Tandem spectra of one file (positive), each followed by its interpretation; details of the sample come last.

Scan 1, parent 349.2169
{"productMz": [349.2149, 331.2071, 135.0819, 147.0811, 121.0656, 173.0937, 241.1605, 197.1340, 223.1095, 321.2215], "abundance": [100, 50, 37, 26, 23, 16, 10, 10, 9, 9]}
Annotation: Tentative composition C24H29O2+. May be an in-source fragment. RT 4.6 min.

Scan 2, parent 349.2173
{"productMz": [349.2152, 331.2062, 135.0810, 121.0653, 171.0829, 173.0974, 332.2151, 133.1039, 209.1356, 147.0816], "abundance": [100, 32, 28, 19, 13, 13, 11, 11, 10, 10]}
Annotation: Tentative composition C24H29O2+. May be an in-source fragment. RT 4.6 min.

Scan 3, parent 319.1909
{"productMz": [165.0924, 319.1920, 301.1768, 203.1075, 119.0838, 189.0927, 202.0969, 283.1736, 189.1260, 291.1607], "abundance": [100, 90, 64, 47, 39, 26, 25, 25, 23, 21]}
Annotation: Tentative composition C19H27O4+. RT 4.6 min.

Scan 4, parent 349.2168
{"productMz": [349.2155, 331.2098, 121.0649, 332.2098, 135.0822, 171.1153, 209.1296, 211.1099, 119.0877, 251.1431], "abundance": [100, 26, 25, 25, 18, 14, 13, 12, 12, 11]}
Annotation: Tentative composition C24H29O2+. May be an in-source fragment. RT 4.6 min.

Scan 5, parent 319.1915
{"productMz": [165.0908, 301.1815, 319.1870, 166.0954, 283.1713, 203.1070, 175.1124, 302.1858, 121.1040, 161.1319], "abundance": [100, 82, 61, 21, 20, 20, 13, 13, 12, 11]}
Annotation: Mass differences fit H2O to 301.1815, 2 H2O to 283.1713. Fragments with one fitting formula: 161.1319 C12H17+. Formula: undetermined. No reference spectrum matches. RT 4.6 min.

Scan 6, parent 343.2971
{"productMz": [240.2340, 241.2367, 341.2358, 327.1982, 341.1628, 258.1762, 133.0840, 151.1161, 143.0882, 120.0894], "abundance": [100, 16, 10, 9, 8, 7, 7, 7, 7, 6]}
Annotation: Composition C19H39N2O3+; not identified further. A better scan would help confirm this. RT 4.6 min.

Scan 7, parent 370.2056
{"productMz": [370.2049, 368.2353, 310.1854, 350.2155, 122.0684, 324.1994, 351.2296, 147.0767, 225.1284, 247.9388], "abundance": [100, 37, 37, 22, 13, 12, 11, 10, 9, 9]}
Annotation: Tentative composition C19H32NO4S+. A better scan would help confirm this. RT 4.6 min.

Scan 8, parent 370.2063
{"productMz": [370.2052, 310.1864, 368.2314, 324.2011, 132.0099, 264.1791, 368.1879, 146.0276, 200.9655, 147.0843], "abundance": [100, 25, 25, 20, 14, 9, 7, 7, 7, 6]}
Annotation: Tentative composition C19H32NO4S+. A better scan would help confirm this. RT 4.7 min.

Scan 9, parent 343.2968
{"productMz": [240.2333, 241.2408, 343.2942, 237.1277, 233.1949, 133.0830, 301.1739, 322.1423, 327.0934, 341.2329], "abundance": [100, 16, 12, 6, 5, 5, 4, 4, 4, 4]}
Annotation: Composition C19H39N2O3+; not identified further. A better scan would help confirm this. RT 4.7 min.

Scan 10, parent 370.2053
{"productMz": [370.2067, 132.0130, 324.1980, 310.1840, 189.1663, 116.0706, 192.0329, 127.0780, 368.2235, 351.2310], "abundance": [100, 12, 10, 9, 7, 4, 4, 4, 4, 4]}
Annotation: Mass differences fit CH2O2 to 324.1980, C2H4O2 to 310.1840. Fragments with one fitting formula: 116.0706 C5H10NO2+. Formula: undetermined. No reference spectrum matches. RT 4.7 min.

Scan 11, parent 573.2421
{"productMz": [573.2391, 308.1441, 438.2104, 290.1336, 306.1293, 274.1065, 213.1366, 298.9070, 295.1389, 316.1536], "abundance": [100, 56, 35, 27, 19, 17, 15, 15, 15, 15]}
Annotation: Tentative composition C33H34FN2O6+. A better scan would help confirm this. (p = 0.70). RT 4.7 min.
Annotated peaks: 573.2391 = C33H34FN2O6+ precursor; 306.1293 = C20H17FNO+; 290.1336 = C20H17FN+

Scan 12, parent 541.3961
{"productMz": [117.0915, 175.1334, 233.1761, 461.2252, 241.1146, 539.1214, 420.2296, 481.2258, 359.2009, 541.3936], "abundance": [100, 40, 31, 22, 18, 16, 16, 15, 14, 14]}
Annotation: Composition C27H57O10+; not identified further. A better scan would help confirm this. Much of the strong signal is not assigned to this ion. RT 4.7 min.

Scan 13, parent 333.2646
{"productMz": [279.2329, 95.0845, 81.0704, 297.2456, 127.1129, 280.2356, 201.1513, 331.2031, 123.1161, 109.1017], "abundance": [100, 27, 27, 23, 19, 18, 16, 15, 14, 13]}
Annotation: C18H37O5+; most likely C18H36O5 as [M+H]+. No structure assigned. A better scan would help confirm this. (p = 0.72). RT 4.8 min.
Annotated peaks: 279.2329 = C18H31O2+ (3 H2O lost); 123.1161 = C9H15+; 109.1017 = C8H13+; 95.0845 = C7H11+; 81.0704 = C6H9+

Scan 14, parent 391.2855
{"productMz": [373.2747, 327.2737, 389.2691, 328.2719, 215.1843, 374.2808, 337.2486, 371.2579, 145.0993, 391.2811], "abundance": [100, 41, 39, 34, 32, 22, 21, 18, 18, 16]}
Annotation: Composition C24H39O4+; not identified further. RT 4.8 min.

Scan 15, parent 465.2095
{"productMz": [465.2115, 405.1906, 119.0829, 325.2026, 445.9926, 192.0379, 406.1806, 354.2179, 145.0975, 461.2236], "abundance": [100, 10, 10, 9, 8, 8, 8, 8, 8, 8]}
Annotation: Tentative composition C22H34NaO9+. A better scan would help confirm this. RT 4.8 min.

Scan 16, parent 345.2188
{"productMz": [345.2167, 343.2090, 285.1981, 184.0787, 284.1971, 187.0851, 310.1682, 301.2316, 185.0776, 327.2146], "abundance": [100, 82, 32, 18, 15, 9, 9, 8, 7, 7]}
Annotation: Tentative composition C20H29N2O3+. A better scan would help confirm this. RT 4.8 min.

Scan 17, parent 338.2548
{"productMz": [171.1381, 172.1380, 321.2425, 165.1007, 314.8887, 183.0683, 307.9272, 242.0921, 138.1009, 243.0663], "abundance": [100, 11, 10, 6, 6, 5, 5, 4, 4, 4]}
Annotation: Tentative composition C16H36NO6+. Another ion of the same compound would help confirm this. (p = 0.89). RT 4.8 min.
Annotated peaks: 171.1381 = C10H19O2+ (C6H17NO4 lost)

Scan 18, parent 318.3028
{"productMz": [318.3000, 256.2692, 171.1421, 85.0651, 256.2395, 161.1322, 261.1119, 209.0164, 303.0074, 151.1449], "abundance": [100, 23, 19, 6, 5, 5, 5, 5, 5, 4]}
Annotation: Fragments with one fitting formula: 85.0651 C5H9O+. Formula: undetermined. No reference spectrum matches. RT 4.8 min.

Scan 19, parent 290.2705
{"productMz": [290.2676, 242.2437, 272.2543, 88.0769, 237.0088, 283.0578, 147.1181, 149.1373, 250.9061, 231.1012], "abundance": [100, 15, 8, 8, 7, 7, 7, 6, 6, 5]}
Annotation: Tentative composition C16H36NO3+. A better scan would help confirm this. RT 4.9 min.

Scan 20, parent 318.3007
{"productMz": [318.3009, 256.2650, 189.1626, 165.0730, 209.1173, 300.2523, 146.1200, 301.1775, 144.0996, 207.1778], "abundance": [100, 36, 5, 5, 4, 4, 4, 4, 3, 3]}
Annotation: Tentative composition C18H40NO3+. RT 4.9 min.

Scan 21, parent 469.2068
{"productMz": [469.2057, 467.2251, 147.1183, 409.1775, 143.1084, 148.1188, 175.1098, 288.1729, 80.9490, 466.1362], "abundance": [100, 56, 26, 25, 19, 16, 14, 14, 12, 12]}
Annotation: Tentative composition C21H34NaO10+. A better scan would help confirm this. Much of the strong signal is not assigned to this ion. RT 4.9 min.

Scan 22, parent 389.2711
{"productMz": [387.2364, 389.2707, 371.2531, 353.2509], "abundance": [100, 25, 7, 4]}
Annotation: Tentative composition C24H37O4+. A better scan would help confirm this. Much of the strong signal is not assigned to this ion. RT 4.9 min.

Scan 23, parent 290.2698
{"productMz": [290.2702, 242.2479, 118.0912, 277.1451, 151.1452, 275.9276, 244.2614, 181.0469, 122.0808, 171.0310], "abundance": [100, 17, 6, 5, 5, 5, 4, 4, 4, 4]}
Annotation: Tentative composition C16H36NO3+. A better scan would help confirm this. RT 4.9 min.

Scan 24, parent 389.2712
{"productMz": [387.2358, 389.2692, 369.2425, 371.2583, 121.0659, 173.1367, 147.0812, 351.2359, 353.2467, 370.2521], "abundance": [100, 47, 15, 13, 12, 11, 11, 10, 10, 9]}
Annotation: Tentative composition C24H37O4+. A better scan would help confirm this. RT 4.9 min.

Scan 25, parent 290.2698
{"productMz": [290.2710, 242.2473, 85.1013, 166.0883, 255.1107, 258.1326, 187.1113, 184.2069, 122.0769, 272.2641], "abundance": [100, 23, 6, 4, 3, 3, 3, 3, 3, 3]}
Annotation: Fragments with one fitting formula: 85.1013 C6H13+. Tentative formulas, best first: C16H36NO3+ 0.09. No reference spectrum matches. RT 4.9 min.

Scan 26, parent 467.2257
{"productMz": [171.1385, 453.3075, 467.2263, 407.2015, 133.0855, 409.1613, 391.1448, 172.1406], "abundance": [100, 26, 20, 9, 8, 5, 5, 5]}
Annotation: Tentative composition C22H36NaO9+. A better scan would help confirm this. (p = 0.79). RT 4.9 min.
Annotated peaks: 467.2263 = C22H36NaO9+ precursor; 407.2015 = C20H32NaO7+ (C2H4O2 lost); 171.1385 = C10H19O2+

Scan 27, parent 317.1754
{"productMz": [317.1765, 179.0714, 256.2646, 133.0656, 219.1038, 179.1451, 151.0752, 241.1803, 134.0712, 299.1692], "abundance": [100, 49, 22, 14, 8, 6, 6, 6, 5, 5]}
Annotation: Formula: undetermined. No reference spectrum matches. RT 4.9 min.

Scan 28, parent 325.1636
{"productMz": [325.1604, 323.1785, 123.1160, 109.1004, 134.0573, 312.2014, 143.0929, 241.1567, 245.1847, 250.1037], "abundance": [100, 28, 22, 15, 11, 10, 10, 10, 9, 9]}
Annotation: Tentative composition C15H26NaO6+. A better scan would help confirm this. RT 4.9 min.

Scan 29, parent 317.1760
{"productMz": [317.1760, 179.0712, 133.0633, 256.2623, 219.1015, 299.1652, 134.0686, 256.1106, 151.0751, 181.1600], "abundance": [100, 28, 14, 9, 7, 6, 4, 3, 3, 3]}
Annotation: Tentative composition C19H25O4+. A better scan would help confirm this. RT 4.9 min.

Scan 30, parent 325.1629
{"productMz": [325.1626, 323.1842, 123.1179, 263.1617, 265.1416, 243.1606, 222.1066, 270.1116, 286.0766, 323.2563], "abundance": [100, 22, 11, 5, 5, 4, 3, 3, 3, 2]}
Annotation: Tentative composition C15H26NaO6+. A better scan would help confirm this. RT 5.0 min.

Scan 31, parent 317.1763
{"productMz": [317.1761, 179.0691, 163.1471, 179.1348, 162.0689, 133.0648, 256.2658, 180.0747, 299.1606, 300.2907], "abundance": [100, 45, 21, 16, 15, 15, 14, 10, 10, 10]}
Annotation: Tentative composition C19H25O4+. A better scan would help confirm this. RT 5.0 min.

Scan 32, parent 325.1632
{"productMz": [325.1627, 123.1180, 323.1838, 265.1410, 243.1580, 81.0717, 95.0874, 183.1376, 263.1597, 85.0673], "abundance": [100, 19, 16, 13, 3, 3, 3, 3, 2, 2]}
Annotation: Tentative composition C15H26NaO6+. A better scan would help confirm this. RT 5.0 min.

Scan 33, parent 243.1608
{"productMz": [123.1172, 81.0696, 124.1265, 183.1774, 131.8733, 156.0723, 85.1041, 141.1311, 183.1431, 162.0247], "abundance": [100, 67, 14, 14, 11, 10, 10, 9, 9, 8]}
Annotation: Fragments with one fitting formula: 123.1172 C9H15+, 81.0696 C6H9+. Tentative formulas, best first: C14H19N4+ 0.26. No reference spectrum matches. RT 5.0 min.

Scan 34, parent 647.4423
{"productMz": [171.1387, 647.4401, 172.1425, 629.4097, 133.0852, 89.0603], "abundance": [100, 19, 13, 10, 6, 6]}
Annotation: Fragments with one fitting formula: 171.1387 C10H19O2+, 89.0603 C4H9O2+. Formula: undetermined. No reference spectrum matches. RT 5.0 min.

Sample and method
Source: Homo sapiens
MS platform: maXis impact HD
Extract: 90% ethanol-water
Method: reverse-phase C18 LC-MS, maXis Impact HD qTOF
Material: stool (fecal swab)
Study: American Gut Phase 1 - Metabolomics
